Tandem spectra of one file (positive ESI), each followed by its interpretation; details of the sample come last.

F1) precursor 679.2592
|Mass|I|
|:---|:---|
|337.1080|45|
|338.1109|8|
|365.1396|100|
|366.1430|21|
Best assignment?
Ranked ion formulas (unconfirmed): C31H44NaO15+, score 0.13. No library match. Retention 9.0 min.

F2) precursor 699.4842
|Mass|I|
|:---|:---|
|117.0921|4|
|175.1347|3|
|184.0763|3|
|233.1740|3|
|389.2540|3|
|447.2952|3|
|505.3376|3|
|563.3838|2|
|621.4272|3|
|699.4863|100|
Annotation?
Ion formula probably C38H69NO8P+. What was isolated is the M+1 isotope of that ion. (p = 0.51). Retention 9.0 min.

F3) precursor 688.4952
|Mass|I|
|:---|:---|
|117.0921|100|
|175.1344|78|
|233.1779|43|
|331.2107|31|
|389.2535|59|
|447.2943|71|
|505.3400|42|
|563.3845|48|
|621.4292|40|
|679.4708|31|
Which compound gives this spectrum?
Ion formula probably C37H70NO10+. This ion alone may not settle the call. (p = 0.63). Retention 9.0 min.
Annotated peaks: 117.0921: C6H13O2+ | 175.1344: C9H19O3+ | 331.2107: C17H31O6+ | 389.2535: C20H37O7+ | 447.2943: C23H43O8+ | 505.3400: C26H49O9+ (loss of C11H21NO) | 563.3845: C29H55O10+ (loss of C8H15N)

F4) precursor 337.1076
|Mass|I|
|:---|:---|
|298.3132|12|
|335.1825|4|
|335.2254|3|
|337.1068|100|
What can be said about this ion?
Ion formula probably C18H18NaO5+. This scan alone may not settle the call. Retention 9.1 min.

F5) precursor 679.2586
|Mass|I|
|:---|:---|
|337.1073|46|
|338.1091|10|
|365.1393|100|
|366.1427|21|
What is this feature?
Ranked ion formulas (unconfirmed): C33H43O15+, score 0.38; C31H44NaO15+, score 0.09. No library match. Retention 9.2 min.

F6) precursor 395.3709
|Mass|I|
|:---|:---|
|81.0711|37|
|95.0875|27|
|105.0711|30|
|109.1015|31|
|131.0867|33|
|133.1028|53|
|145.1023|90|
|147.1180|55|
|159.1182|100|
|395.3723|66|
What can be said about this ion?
Ion formula probably C29H47+. (p = 0.88). Retention 9.3 min.
Annotated peaks: 81.0711: C6H9+ | 95.0875: C7H11+ | 105.0711: C8H9+ | 109.1015: C8H13+ | 131.0867: C10H11+ | 133.1028: C10H13+ | 145.1023: C11H13+ | 147.1180: C11H15+ | 159.1182: C12H15+ | 395.3723: C29H47+ precursor
Candidates, with the chance of each: 0.19 Ikshusterol, CCC(CCC(C)C1CCC2C3C(O)C=C4CC(O)CCC4(C)C3CCC12C)C(C)C as [M+H-2H2O]+ | 0.04 Stigmast-4-ene-3,6-diol, CCC(CCC(C)C1CCC2C3CC(O)C4=CC(O)CCC4(C)C3CCC12C)C(C)C as [M+H-2H2O]+ | 0.04 CCC(CCC(C)C1CCC2C3C=CC4=CC=CCC4(C)C3CCC12C)C(C)C as [M+H]+ | 0.73 none of these

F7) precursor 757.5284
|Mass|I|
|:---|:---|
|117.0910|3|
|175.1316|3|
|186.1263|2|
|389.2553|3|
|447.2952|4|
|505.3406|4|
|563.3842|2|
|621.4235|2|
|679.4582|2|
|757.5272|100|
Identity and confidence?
Ion formula probably C42H75N2NaO6P+. This ion alone may not settle the call. (p = 0.84). Retention 9.4 min.
Annotated peaks: 117.0910: C6H13O2+ | 175.1316: C9H19O3+ | 757.5272: C42H75N2NaO6P+ precursor

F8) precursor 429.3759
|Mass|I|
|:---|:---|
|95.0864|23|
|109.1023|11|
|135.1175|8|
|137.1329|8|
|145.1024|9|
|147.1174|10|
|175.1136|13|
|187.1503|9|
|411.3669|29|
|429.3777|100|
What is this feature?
[M+H]+ of C29H48O2; a weak lead is CCC(CCC(C)C1CCC2C3C(=O)C=C4CC(O)CCC4(C)C3CCC12C)C(C)C or something close to it. (p = 0.51). Retention 9.5 min.
Annotated peaks: 95.0864: C7H11+ | 109.1023: C8H13+ | 135.1175: C10H15+ | 137.1329: C10H17+ | 145.1024: C11H13+ | 147.1174: C11H15+ | 175.1136: C12H15O+ | 187.1503: C14H19+ | 411.3669: C29H47O+ (loss of H2O) | 429.3777: C29H49O2+ precursor
Candidates for C29H48O2 [M+H]+, with the chance of each: 0.35 CCC(CCC(C)C1CCC2C3C(=O)C=C4CC(O)CCC4(C)C3CCC12C)C(C)C | 0.07 CCC(CCC(C)C1CCC2C3C(C=O)=C4CC(O)CCC4(C)C3CCC12C)C(C)C | 0.05 Stigmastane-3,6-dione, CCC(CCC(C)C1CCC2C3CC(=O)C4CC(=O)CCC4(C)C3CCC12C)C(C)C | 0.53 none of these

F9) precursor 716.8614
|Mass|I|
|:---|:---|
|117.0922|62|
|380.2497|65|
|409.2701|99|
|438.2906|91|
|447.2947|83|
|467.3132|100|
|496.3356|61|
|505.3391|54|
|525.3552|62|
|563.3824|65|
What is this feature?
No formula scored well. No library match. Retention 9.5 min.

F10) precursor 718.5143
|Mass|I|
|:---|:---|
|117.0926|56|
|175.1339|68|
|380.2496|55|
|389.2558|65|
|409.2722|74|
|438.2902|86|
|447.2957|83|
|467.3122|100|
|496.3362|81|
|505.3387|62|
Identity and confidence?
No formula scored well. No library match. Retention 9.5 min.

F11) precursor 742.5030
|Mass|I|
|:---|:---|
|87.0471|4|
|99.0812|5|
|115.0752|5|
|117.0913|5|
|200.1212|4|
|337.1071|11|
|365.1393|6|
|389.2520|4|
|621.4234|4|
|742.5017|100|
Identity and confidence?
Ranked ion formulas (unconfirmed): C40H73NO9P+, score 0.23. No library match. Retention 9.6 min.

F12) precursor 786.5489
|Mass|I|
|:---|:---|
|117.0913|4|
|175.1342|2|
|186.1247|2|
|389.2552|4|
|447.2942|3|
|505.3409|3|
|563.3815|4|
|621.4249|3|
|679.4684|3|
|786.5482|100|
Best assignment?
A weak lead: PC O-36:6, C44H78NO7P, [M+Na]+. This ion alone may not settle the call. (p = 0.69). Retention 9.6 min.
Annotated peaks: 117.0913: C6H13O2+ | 175.1342: C9H19O3+ | 186.1247: C11H17NNa+ | 786.5482: C44H78NNaO7P+ precursor

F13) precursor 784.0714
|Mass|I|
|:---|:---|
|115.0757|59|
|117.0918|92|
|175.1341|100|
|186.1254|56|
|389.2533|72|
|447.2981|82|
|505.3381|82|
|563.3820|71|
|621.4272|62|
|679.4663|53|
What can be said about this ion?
No formula scored well. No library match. Retention 9.7 min.

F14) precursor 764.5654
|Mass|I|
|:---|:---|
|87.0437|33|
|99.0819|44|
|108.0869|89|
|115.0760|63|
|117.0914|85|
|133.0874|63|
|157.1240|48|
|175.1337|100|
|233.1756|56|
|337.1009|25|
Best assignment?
A weak lead: PC O-36:6, C44H78NO7P, [M+H]+. This scan alone may not settle the call. (p = 0.67). Retention 9.7 min.
Annotated peaks: 87.0437: C4H7O2+ | 99.0819: C6H11O+ | 115.0760: C6H11O2+ | 117.0914: C6H13O2+ | 157.1240: C9H17O2+ | 175.1337: C9H19O3+ | 233.1756: C12H25O4+

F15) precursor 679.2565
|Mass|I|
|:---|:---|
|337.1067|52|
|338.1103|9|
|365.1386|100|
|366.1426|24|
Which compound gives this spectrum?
Ranked ion formulas (unconfirmed): C33H43O15+, score 0.26. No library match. Retention 9.7 min.

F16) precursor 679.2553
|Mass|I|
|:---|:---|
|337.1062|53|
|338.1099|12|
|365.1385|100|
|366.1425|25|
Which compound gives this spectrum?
Ranked ion formulas (unconfirmed): C33H43O15+, score 0.17; C40H39O10+, score 0.11; C28H43N2O17+, score 0.09. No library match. Retention 9.7 min.

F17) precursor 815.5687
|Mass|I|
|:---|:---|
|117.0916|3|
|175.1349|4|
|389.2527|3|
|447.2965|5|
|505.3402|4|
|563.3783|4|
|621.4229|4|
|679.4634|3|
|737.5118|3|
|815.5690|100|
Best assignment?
No formula scored well. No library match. Retention 9.9 min.

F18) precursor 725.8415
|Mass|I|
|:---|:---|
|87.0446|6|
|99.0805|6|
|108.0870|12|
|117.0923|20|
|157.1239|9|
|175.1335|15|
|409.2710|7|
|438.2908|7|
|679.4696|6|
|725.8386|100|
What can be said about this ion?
Low-mass fragments fit 87.0446 C4H7O2+. No formula scored well. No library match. Retention 9.9 min.

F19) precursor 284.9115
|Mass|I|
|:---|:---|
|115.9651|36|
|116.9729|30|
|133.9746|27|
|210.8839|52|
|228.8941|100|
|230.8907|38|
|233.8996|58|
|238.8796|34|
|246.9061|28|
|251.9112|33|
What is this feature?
Reads as inorganic or metal-containing ion. (p = 0.80). Retention 10.2 min.

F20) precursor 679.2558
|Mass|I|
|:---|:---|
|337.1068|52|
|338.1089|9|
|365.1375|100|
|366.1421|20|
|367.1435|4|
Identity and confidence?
Ranked ion formulas (unconfirmed): C28H43N2O17+, score 0.10; C31H44NaO15+, score 0.09. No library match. Retention 10.3 min.

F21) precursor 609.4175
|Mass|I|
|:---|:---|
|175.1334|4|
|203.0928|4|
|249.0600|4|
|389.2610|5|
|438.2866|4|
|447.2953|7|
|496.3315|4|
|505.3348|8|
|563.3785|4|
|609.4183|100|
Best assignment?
Mass differences fit C2H6O to 563.3785. No formula scored well. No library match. Retention 10.4 min.

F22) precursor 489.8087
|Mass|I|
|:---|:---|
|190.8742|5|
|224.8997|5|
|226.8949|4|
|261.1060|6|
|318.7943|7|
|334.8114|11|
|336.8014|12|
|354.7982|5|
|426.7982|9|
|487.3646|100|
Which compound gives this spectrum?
Reads as inorganic or metal-containing ion. (p = 0.80). Retention 10.5 min.

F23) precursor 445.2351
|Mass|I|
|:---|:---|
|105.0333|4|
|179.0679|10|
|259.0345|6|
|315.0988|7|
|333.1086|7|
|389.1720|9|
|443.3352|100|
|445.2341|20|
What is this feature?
Ion formula probably C20H39NaO7P+. Much of the strong signal is not assigned to this ion. Retention 10.7 min.

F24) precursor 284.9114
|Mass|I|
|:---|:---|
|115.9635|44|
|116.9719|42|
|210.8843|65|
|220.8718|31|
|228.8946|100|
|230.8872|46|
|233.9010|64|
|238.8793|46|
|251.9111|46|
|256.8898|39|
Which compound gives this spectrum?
Reads as inorganic or metal-containing ion. (p = 0.80). Retention 10.7 min.

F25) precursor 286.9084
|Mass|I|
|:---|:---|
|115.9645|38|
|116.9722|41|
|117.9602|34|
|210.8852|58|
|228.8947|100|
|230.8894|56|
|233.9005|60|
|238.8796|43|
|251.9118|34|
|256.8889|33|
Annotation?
Reads as inorganic or metal-containing ion. (p = 0.80). Retention 10.8 min.

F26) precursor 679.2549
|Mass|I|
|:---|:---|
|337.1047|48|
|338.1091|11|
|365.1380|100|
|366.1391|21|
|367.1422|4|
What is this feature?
Ranked ion formulas (unconfirmed): C40H39O10+, score 0.16; C28H43N2O17+, score 0.10. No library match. Retention 10.8 min.

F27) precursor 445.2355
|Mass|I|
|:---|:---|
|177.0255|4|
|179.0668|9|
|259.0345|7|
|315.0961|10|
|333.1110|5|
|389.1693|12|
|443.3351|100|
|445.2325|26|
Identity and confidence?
Ion formula probably C20H39NaO7P+. Much of the strong signal is not assigned to this ion. Retention 10.8 min.

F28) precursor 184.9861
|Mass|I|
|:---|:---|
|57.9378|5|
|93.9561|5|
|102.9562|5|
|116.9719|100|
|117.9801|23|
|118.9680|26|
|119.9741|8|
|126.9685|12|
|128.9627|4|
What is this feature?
Reads as inorganic or metal-containing ion. (p = 0.80). Retention 11.1 min.

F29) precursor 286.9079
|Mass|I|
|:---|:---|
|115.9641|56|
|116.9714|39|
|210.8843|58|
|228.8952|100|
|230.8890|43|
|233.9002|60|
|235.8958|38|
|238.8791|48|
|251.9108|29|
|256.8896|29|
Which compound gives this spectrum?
Reads as inorganic or metal-containing ion. (p = 0.80). Retention 11.1 min.

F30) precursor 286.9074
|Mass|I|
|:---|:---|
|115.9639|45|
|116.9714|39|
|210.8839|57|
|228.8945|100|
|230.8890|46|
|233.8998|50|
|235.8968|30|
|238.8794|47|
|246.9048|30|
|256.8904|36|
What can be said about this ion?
Reads as inorganic or metal-containing ion. (p = 0.80). Retention 11.2 min.

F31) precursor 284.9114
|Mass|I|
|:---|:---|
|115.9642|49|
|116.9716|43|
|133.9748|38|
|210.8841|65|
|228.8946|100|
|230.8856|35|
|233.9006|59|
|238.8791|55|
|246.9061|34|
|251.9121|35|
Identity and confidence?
Reads as inorganic or metal-containing ion. (p = 0.80). Retention 11.3 min.

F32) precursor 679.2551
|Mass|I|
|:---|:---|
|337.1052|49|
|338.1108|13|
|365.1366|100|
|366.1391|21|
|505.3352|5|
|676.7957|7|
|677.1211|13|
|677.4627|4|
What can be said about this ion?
Ranked ion formulas (unconfirmed): C33H43O15+, score 0.13. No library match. Retention 11.4 min.

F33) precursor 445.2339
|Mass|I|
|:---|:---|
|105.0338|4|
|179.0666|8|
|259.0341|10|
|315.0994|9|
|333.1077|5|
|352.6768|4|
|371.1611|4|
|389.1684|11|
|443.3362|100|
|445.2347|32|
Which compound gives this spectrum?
Ion formula probably C20H39NaO7P+. Much of the strong signal is not assigned to this ion. Retention 11.5 min.

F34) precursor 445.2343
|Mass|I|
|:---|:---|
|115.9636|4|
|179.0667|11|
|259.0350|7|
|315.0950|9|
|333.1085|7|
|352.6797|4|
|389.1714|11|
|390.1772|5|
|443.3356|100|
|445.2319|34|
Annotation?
Ion formula probably C20H39NaO7P+. Much of the strong signal is not assigned to this ion. Retention 11.5 min.

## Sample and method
Species: Homo sapiens
Mass spectrometer: maXis
Preparation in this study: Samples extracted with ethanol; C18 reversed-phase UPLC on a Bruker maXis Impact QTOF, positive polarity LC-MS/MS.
Method: C18 RP-UPLC maXis Impact positive mode
Material: oral cavity swab
Clinical group: healthy late preterm infant
Accession: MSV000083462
